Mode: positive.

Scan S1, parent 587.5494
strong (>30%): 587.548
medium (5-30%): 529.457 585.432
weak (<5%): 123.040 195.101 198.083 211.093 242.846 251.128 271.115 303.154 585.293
Composition C36H72N2NaO2+; not identified further. Another ion of the same compound would help confirm this. RT = 9.7 min

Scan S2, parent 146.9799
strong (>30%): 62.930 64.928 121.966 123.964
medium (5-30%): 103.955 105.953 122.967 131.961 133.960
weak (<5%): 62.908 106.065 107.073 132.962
Likely inorganic or metal-containing ion. RT = 11.4 min

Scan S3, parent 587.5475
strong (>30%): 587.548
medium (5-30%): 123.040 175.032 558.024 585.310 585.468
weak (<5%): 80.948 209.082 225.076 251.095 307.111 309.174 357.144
Composition C36H72N2NaO2+; not identified further. Another ion of the same compound would help confirm this. RT = 10.1 min

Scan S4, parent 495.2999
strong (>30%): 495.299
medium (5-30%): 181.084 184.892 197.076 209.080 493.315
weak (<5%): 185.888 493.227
Best ion formula, uncertain: C33H39N2O2+. This scan alone may not settle the call. RT = 9.3 min

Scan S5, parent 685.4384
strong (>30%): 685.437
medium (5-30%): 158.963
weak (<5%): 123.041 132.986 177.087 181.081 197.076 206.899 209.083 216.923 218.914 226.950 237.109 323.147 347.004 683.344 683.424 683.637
Best ion formula, uncertain: C42H63NaO4P+. This scan alone may not settle the call. RT = 11.3 min

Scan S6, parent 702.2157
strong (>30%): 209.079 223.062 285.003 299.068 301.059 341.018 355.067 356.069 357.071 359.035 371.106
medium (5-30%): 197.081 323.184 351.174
Likely siloxane background ion. RT = 9.6 min

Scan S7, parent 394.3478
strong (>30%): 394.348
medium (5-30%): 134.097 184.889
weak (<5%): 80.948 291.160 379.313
Best ion formula, uncertain: C28H44N+. This scan alone may not settle the call. RT = 10.0 min

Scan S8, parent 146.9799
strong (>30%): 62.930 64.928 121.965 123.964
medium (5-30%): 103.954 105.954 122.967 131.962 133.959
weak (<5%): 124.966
Likely inorganic or metal-containing ion. RT = 10.9 min

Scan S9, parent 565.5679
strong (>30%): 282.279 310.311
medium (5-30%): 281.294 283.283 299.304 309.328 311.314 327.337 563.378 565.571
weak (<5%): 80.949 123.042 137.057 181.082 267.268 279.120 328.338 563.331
Best ion formula, uncertain: C36H73N2O2+. The call may need more than this one scan. RT = 9.8 min.
Structure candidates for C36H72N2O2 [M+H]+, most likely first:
  N-[2-(hexadecanoylamino)ethyl]octadecanamide, CCCCCCCCCCCCCCCCCC(=O)NCCNC(=O)CCCCCCCCCCCCCCC (0.10)
  CCCCCCCCCCCCCCCC(=O)NCCN(CC)C(=O)CCCCCCCCCCCCCCC (in silico) (0.04)
  not listed (0.86)
Fragment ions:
  281.294 C18H37N2+
  282.279 C18H36NO+
  299.304 C18H39N2O+
  327.337 C20H43N2O+
  565.571 C36H73N2O2+ precursor

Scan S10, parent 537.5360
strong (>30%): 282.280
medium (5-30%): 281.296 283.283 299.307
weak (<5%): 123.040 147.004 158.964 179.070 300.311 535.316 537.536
Best ion formula, uncertain: C34H69N2O2+. This scan alone may not settle the call. RT = 11.5 min

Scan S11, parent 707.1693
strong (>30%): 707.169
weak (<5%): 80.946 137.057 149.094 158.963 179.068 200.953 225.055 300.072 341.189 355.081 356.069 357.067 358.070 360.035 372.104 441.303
Likely siloxane background ion. This scan alone may not settle the call. RT = 9.6 min

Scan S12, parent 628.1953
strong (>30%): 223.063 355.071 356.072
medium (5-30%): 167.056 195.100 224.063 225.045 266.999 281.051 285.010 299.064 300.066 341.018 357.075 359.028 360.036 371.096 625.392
Small ions: 167.056 C6H7N4O2+. Candidate ion formulas, none certain: C30H34N3O10S+ 0.08. RT = 9.1 min

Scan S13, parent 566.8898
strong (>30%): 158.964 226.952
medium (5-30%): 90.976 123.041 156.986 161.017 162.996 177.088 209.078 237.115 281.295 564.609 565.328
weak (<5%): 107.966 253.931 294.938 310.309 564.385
Likely inorganic or metal-containing ion. RT = 11.9 min

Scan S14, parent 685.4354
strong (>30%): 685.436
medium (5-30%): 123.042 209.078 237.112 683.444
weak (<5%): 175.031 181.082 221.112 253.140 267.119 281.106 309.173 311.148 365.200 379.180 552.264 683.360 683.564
Composition C42H63NaO4P+; not identified further. Another ion of the same compound would help confirm this. RT = 10.8 min

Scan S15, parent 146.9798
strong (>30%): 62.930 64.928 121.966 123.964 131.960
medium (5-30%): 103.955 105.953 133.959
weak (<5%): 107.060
Likely inorganic or metal-containing ion. RT = 9.8 min

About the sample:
Organism: Acinonyx jubatus
Mass spectrometer: maXis
Preparation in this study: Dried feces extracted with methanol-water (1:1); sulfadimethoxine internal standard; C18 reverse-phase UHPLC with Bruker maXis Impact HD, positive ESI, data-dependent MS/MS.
Health: healthy
Material: feces
Treatment: diet change to new meat diet
Method: C18 positive ESI maXis
Time: DAY 8
Title: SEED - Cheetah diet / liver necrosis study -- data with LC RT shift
